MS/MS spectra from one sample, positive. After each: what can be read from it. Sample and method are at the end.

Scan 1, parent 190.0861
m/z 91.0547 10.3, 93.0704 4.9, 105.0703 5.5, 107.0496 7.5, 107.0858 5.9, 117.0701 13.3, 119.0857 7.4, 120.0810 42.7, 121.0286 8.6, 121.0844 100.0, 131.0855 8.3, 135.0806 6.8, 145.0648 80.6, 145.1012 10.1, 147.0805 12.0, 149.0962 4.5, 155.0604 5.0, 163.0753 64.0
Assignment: Losses from the precursor: HCN to 163.0753, HNCO to 147.0805, CH3NO to 145.0648. Fragment formulas: 163.0753 C10H11O2+, 147.0805 C10H11O+, 145.0648 C10H9O+, 120.0810 C8H10N+, 117.0701 C9H9+, 91.0547 C7H7+. Best ion formula, uncertain: C11H12NO2+. Confidence 0.88. Observed at 561 s.

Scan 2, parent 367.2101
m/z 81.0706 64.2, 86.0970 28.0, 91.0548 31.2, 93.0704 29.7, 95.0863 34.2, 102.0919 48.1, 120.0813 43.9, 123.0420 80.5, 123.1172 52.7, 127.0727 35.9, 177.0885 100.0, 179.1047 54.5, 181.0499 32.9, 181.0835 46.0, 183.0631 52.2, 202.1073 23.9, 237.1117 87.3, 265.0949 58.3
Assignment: Small ions: 123.1172 C9H15+, 102.0919 C5H12NO+, 81.0706 C6H9+. Observed at 556 s.

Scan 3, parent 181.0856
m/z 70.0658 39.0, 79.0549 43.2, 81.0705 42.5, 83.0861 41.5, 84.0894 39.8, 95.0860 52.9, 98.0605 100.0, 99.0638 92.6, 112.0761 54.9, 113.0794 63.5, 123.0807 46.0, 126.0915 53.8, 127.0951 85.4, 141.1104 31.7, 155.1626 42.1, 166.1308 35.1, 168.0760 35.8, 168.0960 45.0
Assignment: Losses from the precursor: C3H2O3 to 95.0860. Small ions: 123.0807 C8H11O+, 112.0761 C6H10NO+, 95.0860 C7H11+. Observed at 561 s.

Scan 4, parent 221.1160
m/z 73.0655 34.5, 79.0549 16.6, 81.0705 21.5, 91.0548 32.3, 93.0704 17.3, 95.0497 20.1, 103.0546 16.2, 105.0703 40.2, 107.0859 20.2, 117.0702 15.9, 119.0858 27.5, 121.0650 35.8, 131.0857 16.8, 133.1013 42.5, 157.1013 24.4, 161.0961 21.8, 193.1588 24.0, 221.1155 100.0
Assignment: Losses from the precursor: C2H4O2 to 161.0961, CH2O2 + H2O to 157.1013. Small ions: 133.1013 C10H13+, 121.0650 C8H9O+, 105.0703 C8H9+. Observed at 568 s.

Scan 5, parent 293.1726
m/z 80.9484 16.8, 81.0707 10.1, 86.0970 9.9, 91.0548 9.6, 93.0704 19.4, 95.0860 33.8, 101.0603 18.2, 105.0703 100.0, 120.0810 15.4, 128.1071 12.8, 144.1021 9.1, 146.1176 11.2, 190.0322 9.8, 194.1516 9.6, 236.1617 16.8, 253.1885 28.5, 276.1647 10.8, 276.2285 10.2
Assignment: Small ions: 101.0603 C5H9O2+, 95.0860 C7H11+, 93.0704 C7H9+. Observed at 570 s.

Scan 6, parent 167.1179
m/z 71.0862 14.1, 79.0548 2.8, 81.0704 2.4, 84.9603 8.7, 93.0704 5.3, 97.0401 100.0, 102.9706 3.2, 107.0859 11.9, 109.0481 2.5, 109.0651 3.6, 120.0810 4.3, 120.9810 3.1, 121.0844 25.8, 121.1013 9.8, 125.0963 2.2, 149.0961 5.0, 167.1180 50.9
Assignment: Main product ions: 107.0859 C8H11+, 97.0401 C4H5N2O+, 71.0862 C5H11+. Likely formula C9H14N2O ([M+H]+, ion C9H15N2O+). Confidence 0.88. Observed at 558 s.

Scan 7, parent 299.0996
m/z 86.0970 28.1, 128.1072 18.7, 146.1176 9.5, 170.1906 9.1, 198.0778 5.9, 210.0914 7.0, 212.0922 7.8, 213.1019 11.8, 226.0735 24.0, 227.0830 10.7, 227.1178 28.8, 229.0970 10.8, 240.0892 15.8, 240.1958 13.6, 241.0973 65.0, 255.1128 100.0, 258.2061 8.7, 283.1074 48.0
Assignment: Small ions: 146.1176 C7H16NO2+, 128.1072 C7H14NO+, 86.0970 C5H12N+. Commonly read as 86.0970 (leucine or isoleucine immonium), though other structures fit. Observed at 553 s.

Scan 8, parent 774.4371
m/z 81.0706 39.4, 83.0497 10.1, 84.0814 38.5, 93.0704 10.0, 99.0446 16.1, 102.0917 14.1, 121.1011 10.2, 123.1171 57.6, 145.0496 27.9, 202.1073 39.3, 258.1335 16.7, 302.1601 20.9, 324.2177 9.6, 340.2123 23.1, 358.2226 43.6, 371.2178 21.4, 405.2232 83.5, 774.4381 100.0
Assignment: Small ions: 123.1171 C9H15+, 84.0814 C5H10N+, 81.0706 C6H9+. Commonly read as 84.0814 (lysine or pipecolate immonium), though other structures fit. Observed at 571 s.

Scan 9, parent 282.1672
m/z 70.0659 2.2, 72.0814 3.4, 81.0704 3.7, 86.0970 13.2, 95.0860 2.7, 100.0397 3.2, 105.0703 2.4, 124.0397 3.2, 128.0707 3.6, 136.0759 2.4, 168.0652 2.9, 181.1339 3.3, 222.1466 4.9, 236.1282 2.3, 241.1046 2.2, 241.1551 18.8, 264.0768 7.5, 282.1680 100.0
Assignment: Losses from the precursor: C2H4O2 to 222.1466. Small ions: 128.0707 C6H10NO2+, 86.0970 C5H12N+, 81.0704 C6H9+. Commonly read as 86.0970 (leucine or isoleucine immonium), though other structures fit. Observed at 552 s.

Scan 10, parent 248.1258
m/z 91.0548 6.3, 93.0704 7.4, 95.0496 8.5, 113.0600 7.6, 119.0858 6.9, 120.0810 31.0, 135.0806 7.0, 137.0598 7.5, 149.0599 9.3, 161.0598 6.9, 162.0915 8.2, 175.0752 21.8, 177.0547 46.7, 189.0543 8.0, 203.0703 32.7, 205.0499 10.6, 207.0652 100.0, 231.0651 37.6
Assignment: Composition C12H19NNaO3+; not identified further. This ion alone may not settle the call. Much of the strong signal is not assigned to this ion. Observed at 558 s.

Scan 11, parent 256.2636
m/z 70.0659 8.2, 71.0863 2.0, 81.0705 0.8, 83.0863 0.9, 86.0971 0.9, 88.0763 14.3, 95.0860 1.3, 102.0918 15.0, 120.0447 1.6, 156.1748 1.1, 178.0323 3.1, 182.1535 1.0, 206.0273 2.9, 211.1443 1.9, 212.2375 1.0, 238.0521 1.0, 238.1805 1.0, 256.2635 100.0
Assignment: Fragments: 102.0918 C5H12NO+, 88.0763 C4H10NO+, 70.0659 C4H8N+. [M+H]+ of C16H33NO; a weak lead is 4-Dodecylmorpholine, CCCCCCCCCCCCN1CCOCC1 or something close to it. Likely class: Organonitrogen compounds. Confidence 0.55. Observed at 564 s.
Candidates, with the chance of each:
- 4-Dodecylmorpholine, CCCCCCCCCCCCN1CCOCC1 as [M+H]+ 0.55
- Lauryldiethanolamine, CCCCCCCCCCCCN(CCO)CCO as [M+H-H2O]+ 0.13
- none of these 0.32

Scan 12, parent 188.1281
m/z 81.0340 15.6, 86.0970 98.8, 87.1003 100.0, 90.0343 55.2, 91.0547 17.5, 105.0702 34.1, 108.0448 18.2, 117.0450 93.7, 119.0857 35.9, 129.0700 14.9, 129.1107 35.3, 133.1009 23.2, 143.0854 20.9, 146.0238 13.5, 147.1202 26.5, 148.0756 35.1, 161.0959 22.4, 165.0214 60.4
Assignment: Fragment formulas: 90.0343 C6H4N+, 86.0970 C5H12N+. Likely formula C9H17NO3 ([M+H]+, ion C9H18NO3+). Much of the strong signal is not assigned to this ion. Observed at 553 s.

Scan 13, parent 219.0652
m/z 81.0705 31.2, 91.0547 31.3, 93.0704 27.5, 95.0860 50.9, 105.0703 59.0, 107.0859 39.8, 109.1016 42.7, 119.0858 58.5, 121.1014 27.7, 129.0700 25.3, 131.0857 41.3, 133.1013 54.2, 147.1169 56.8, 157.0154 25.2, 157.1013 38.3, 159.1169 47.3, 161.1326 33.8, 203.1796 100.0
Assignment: Assigned ions: 131.0857 C10H11+, 119.0858 C9H11+, 105.0703 C8H9+. Best ion formula, uncertain: C12H11O4+. Much of the strong signal is not assigned to this ion. Observed at 550 s.

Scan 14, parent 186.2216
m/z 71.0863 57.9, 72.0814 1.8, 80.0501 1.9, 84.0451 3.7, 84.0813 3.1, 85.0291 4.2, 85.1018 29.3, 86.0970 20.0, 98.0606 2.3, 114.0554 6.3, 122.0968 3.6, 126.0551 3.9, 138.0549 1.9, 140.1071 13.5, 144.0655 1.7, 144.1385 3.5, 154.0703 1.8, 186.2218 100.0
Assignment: Best ion formula, uncertain: C12H28N+. The call may need more than this one scan. Confidence 0.61. Observed at 568 s.

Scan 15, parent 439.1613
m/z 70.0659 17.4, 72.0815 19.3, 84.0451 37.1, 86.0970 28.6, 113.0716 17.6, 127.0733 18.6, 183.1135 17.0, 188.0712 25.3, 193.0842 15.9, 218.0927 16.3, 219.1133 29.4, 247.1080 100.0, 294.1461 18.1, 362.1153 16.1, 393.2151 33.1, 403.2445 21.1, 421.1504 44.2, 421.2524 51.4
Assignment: Main product ions: 247.1080 C13H15N2O3+, 219.1133 C12H15N2O2+, 188.0712 C11H10NO2+, 86.0970 C5H12N+, 84.0451 C4H6NO+, 72.0815 C4H10N+. [M+H]+ of C22H22N4O6; a weak lead is O-thaxtomin A, CN1C(=O)C(O)(Cc2ccccc2O)N(C)C(=O)C1Cc1c[nH]c2cccc([N+](=O)[O-])c12 or something close to it. Likely class: Carboxylic acids and derivatives. Confidence 0.51. Observed at 556 s.
Candidates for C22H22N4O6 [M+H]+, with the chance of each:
- Thaxtomin A, CN1C(=O)C(O)(Cc2cccc(O)c2)N(C)C(=O)C1Cc1c[nH]c2cccc([N+](=O)[O-])c12 0.27
- O-thaxtomin A, CN1C(=O)C(O)(Cc2ccccc2O)N(C)C(=O)C1Cc1c[nH]c2cccc([N+](=O)[O-])c12 0.13
- P-hydroxyphenylthaxtomin A, CN1C(=O)C(O)(Cc2ccc(O)cc2)N(C)C(=O)C1Cc1c[nH]c2cccc([N+](=O)[O-])c12 0.10
- none of these 0.50

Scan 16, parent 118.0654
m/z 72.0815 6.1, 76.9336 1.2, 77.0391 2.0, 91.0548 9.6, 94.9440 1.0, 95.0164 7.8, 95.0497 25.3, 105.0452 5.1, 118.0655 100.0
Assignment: Losses from the precursor: HCN to 91.0548. Composition C8H8N+; not identified further. This scan alone may not settle the call. Observed at 566 s.

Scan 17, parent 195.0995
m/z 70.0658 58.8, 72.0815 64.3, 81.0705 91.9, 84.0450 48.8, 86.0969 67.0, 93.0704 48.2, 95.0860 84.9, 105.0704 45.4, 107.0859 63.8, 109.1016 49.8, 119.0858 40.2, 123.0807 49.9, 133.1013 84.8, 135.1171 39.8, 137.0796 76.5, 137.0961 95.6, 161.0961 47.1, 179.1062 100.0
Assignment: Small ions: 95.0860 C7H11+, 86.0969 C5H12N+, 81.0705 C6H9+. Commonly read as 86.0969 (leucine or isoleucine immonium), though other structures fit. Observed at 552 s.

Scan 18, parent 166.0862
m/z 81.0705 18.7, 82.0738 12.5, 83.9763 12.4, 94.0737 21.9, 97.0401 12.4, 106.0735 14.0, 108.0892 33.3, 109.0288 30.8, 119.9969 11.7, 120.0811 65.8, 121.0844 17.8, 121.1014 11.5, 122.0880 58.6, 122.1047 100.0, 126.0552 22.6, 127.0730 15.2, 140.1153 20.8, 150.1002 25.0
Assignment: Losses from the precursor: CH2O2 to 120.0811. Assigned ions: 126.0552 C6H8NO2+, 120.0811 C8H10N+, 109.0288 C6H5O2+. Likely formula C9H11NO2 ([M+H]+, ion C9H12NO2+). Much of the strong signal is not assigned to this ion. Observed at 560 s.

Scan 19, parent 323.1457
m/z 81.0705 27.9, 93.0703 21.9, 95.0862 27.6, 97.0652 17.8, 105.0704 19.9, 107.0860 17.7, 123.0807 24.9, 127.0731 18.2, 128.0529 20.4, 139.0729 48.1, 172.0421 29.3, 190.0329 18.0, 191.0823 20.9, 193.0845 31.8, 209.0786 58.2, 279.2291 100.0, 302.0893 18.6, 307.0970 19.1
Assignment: Small ions: 123.0807 C8H11O+, 95.0862 C7H11+, 81.0705 C6H9+. Observed at 569 s.

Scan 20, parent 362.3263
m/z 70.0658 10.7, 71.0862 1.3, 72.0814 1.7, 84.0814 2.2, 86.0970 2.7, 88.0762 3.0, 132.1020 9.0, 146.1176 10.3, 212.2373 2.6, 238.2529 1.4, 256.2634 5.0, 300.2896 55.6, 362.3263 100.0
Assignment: Peaks explained: 300.2896 C18H38NO2+, 146.1176 C7H16NO2+, 70.0658 C4H8N+. [M+H]+ of C20H43NO4; a weak lead is CCCCCCCCCCCCN(CCOCCO)CCOCCO or something close to it. Likely class: Organonitrogen compounds. Confidence 0.64. Observed at 567 s.
Candidates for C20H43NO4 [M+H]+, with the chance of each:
- CCCCCCCCCCCCN(CCOCCO)CCOCCO 0.64
- none of these 0.36

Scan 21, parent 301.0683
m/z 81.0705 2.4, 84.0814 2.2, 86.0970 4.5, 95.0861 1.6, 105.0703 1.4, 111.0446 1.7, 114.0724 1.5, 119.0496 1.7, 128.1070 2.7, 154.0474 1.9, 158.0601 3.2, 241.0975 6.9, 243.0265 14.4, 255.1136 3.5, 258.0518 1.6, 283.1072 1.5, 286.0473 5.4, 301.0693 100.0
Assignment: Small ions: 158.0601 C10H8NO+, 86.0970 C5H12N+, 81.0705 C6H9+. Commonly read as 86.0970 (leucine or isoleucine immonium), though other structures fit. Observed at 551 s.

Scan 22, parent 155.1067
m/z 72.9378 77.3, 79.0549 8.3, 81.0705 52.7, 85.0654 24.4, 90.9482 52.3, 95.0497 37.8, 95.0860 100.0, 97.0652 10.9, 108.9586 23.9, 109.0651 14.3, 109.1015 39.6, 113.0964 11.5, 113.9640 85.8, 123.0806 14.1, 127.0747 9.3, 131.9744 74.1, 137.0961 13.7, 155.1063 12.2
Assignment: Losses from the precursor: CH4O to 123.0806, CH2O2 to 109.1015, C2H6O to 109.0651, C2H4O2 to 95.0860. Likely formula C9H14O2 ([M+H]+, ion C9H15O2+). Confidence 0.74. Observed at 572 s.

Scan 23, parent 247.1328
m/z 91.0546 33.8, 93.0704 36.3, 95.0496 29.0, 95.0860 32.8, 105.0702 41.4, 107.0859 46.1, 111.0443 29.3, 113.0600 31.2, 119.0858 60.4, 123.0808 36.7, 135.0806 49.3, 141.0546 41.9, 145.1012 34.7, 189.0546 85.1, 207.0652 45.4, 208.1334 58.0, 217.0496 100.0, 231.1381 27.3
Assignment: Small ions: 135.0806 C9H11O+, 119.0858 C9H11+, 107.0859 C8H11+. Observed at 552 s.

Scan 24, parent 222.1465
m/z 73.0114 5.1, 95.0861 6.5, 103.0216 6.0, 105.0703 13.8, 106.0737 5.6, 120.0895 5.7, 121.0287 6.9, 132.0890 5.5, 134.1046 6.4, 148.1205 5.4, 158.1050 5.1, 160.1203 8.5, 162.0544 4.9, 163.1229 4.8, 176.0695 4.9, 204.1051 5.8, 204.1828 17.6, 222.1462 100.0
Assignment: Composition C11H21NNaO2+; not identified further. This ion alone may not settle the call. Observed at 550 s.

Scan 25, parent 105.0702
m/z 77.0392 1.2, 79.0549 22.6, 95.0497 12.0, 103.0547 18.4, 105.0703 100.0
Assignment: Main product ions: 79.0549 C6H7+, 77.0392 C6H5+. Composition C8H9+; not identified further. Observed at 568 s.

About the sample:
Organism listed for the study: Streptomyces
Mass spectrometer: Q Exactive
Sample: extract: methanol
Dataset: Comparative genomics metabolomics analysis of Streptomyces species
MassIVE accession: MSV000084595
